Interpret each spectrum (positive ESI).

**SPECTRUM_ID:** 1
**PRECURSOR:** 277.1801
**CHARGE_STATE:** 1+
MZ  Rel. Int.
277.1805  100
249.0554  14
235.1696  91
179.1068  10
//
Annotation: Likely formula C17H24O3 ([M+H]+, ion C17H25O3+). Confidence 0.70. It comes off at 5.2 min.
Possible structures for C17H24O3 [M+H]+ (probability): (2,6-ditert-butyl-4-formylphenyl) acetate, CC(=O)Oc1c(C(C)(C)C)cc(C=O)cc1C(C)(C)C, p=0.37; (3,6-ditert-butyl-2-formylphenyl) acetate, CC(=O)Oc1c(C(C)(C)C)ccc(C(C)(C)C)c1C=O, p=0.05; (2,4-ditert-butyl-6-formylphenyl) acetate, CC(=O)Oc1c(C=O)cc(C(C)(C)C)cc1C(C)(C)C, p=0.04; none of these, p=0.54
Peak assignments: m/z 179.1068 C11H15O2+ (loss of C6H10O); m/z 235.1696 C15H23O2+ (loss of C2H2O); m/z 277.1805 precursor

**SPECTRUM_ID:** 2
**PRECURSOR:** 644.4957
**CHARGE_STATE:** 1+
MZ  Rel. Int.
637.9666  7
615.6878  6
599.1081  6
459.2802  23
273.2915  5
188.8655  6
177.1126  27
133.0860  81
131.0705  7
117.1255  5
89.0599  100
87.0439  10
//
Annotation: Likely formula C32H66O11 ([M+NH4]+, ion C32H70NO11+). Likely class: Organooxygen compounds. Confidence 0.89. It comes off at 5.2 min.
Possible structures for C32H66O11 [M+NH4]+ (probability): CCCCCCCCCCCCOCCOCCOCCOCCOCCOCCOCCOCCOCCOCCO, p=0.37; CC(C)CC(C)CC(CC(C)C)OCCOCCOCCOCCOCCOCCOCCOCCOCCOCCO, p=0.06; CCCCCCCCCCC(C)OCCOCCOCCOCCOCCOCCOCCOCCOCCOCCO (in silico), p=0.04; none of these, p=0.53
Peak assignments: m/z 87.0439 C4H7O2+; m/z 89.0599 C4H9O2+; m/z 131.0705 C6H11O3+; m/z 133.0860 C6H13O3+; m/z 177.1126 C8H17O4+; m/z 459.2802 C20H43O11+

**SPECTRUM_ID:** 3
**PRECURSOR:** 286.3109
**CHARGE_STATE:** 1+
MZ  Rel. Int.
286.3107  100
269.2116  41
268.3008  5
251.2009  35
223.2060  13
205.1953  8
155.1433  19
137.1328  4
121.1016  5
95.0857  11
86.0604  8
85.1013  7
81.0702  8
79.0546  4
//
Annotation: Tentative composition C18H40NO+. The call may need more than this one scan. It comes off at 5.3 min.

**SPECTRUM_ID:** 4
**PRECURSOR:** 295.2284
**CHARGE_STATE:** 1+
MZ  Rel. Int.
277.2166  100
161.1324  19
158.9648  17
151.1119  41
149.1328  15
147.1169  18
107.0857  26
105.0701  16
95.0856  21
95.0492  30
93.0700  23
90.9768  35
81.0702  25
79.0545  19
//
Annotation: Likely formula C18H30O3 ([M+H]+, ion C18H31O3+). Confidence 0.96. It comes off at 5.3 min.
Peak assignments: m/z 79.0545 C6H7+; m/z 81.0702 C6H9+; m/z 93.0700 C7H9+; m/z 95.0492 C6H7O+; m/z 95.0856 C7H11+; m/z 105.0701 C8H9+; m/z 107.0857 C8H11+; m/z 147.1169 C11H15+; m/z 149.1328 C11H17+; m/z 151.1119 C10H15O+; m/z 161.1324 C12H17+; m/z 277.2166 C18H29O2+ (loss of H2O)

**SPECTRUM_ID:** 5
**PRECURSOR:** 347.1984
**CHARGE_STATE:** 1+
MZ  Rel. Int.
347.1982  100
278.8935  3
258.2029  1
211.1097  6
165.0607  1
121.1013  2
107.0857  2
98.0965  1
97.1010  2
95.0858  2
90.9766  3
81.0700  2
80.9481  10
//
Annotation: Composition C22H28NaO2+; not identified further. This ion alone may not settle the call. It comes off at 5.4 min.

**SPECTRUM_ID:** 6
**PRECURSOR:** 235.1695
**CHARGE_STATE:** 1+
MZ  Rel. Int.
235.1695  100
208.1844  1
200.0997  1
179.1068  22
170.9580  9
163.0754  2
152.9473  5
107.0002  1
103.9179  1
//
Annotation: [M+H]+ of C15H22O2; best candidate, uncertain: 3,5-Ditert-butyl-4-hydroxybenzaldehyde, CC(C)(C)c1cc(C=O)cc(C(C)(C)C)c1O. Confidence 0.63. It comes off at 5.4 min.
Possible structures for C15H22O2 [M+H]+ (probability): 3,5-Ditert-butyl-4-hydroxybenzaldehyde, CC(C)(C)c1cc(C=O)cc(C(C)(C)C)c1O, p=0.63; 3,5-Di-tert-butylsalicylaldehyde, CC(C)(C)c1cc(C=O)c(O)c(C(C)(C)C)c1, p=0.16; none of these, p=0.21
Peak assignments: m/z 163.0754 C10H11O2+ (loss of C5H12); m/z 179.1068 C11H15O2+ (loss of C4H8); m/z 235.1695 precursor

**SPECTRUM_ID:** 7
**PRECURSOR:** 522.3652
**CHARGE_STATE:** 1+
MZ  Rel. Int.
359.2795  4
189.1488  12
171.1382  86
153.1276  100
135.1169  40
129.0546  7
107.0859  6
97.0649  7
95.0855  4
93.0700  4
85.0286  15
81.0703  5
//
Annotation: Likely Rha-C10-C10, CCCCCCCC(CC(=O)O)OC(=O)CC(CCCCCCC)OC1OC(C)C(O)C(O)C1O or a close isomer (C26H48O9, [M+NH4]+). Confidence 0.76. It comes off at 5.5 min.
Possible structures for C26H48O9 [M+NH4]+ (probability): Rha-C10-C10, CCCCCCCC(CC(=O)O)OC(=O)CC(CCCCCCC)OC1OC(C)C(O)C(O)C1O, p=0.76; none of these, p=0.24
Peak assignments: m/z 81.0703 C6H9+; m/z 85.0286 C4H5O2+; m/z 93.0700 C7H9+; m/z 95.0855 C7H11+; m/z 97.0649 C6H9O+; m/z 107.0859 C8H11+; m/z 129.0546 C6H9O3+; m/z 135.1169 C10H15+; m/z 153.1276 C10H17O+; m/z 171.1382 C10H19O2+; m/z 189.1488 C10H21O3+; m/z 359.2795 C20H39O5+

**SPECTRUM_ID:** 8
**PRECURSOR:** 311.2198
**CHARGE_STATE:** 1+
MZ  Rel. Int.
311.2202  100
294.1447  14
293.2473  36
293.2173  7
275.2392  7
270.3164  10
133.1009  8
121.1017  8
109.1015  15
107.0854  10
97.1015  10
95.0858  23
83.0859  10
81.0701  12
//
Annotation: Low-mass fragments fit 133.1009 C10H13+, 109.1015 C8H13+, 107.0854 C8H11+, 97.1015 C7H13+, 95.0858 C7H11+, 83.0859 C6H11+, 81.0701 C6H9+. It comes off at 5.5 min.

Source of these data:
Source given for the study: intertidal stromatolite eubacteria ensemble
Acquired on: Q Exactive
Preparation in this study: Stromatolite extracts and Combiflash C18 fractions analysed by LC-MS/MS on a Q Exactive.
Setting: intertidal pool
Title: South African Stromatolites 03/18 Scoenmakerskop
